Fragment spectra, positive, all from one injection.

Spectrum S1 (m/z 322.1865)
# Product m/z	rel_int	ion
322.1848	1.00	C14H28NO7+ precursor
305.1944	0.09
304.1696	0.14
287.1520	0.29	C14H23O6+
271.1982	0.07
245.1349	0.03
220.1117	0.06	C13H16O3+•
157.0892	0.03	C11H11N+•
131.0741	0.03
129.0922	0.03	C7H13O2+
113.0605	0.05	C6H9O2+
111.0826	0.08
101.0603	0.07	C5H9O2+
99.0443	0.13	C5H7O2+
95.0867	0.06	C7H11+
93.0728	0.04
73.0661	0.04	C4H9O+
57.0375	0.05
ID: Best ion formula, uncertain: C14H28NO7+. This spectrum alone may not be enough to confirm it. Observed at 0.5 min.

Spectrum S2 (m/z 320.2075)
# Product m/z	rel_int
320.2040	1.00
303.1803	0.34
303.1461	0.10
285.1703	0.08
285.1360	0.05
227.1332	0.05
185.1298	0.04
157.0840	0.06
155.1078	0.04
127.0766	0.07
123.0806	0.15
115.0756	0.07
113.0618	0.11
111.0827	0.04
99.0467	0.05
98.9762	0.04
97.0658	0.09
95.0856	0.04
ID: Neutral losses: NH3 to 303.1803, H2O + NH3 to 285.1703. Low-mass fragments fit 155.1078 C9H15O2+, 127.0766 C7H11O2+, 97.0658 C6H9O+, 95.0856 C7H11+. Observed at 0.5 min.

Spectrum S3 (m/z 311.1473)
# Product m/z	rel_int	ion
311.1460	1.00	C14H24NaO6+ precursor
294.2093	0.03
294.1223	0.06
293.2126	0.07
293.1934	0.04
293.1754	0.04
255.1225	0.04
251.1861	0.10
251.1694	0.03
251.1274	0.06	C12H20NaO4+
250.1741	0.03
237.1125	0.09	C13H17O4+
209.1183	0.10	C12H17O3+
181.0850	0.18	C8H14NaO3+
165.0546	0.03	C9H9O3+
137.0581	0.05	C6H10NaO2+
123.0409	0.08	C5H8NaO2+
121.0622	0.04	C6H10NaO+
ID: Best ion formula, uncertain: C14H24NaO6+. This spectrum alone may not be enough to confirm it. Observed at 0.5 min.

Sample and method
Species: Mus musculus
Run details: material: plasma; genotype: db/m; health: control; enos background: +/+
Study: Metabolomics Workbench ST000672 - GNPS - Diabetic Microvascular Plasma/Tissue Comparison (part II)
